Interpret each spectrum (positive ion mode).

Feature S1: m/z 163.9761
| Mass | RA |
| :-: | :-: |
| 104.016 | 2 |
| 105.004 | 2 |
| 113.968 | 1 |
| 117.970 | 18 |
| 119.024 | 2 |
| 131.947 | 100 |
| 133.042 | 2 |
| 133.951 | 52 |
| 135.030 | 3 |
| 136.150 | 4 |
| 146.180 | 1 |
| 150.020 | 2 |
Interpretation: Reads as inorganic or metal-containing ion. This scan alone may not settle the call. Eluted at 17.6 min.

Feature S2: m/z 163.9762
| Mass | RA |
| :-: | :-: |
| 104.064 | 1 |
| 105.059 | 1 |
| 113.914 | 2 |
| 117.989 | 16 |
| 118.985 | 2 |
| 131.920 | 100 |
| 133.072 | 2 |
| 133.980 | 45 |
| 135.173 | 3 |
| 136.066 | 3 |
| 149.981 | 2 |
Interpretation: Reads as inorganic or metal-containing ion. This scan alone may not settle the call. Eluted at 17.6 min.

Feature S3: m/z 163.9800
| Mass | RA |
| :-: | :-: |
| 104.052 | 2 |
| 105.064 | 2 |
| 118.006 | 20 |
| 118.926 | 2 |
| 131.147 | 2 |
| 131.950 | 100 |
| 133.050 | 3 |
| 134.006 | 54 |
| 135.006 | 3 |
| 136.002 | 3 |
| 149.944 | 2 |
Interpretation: Reads as iron adduct ion (FeC6H6NO+). This scan alone may not settle the call. Eluted at 17.6 min.

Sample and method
Source: Homo sapiens
Acquired on: LTQ Orbitrap Velos (Thermo Scientific)
Preparation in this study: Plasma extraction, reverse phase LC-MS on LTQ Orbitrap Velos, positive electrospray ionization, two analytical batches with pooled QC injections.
This injection: material: maternal plasma
Project: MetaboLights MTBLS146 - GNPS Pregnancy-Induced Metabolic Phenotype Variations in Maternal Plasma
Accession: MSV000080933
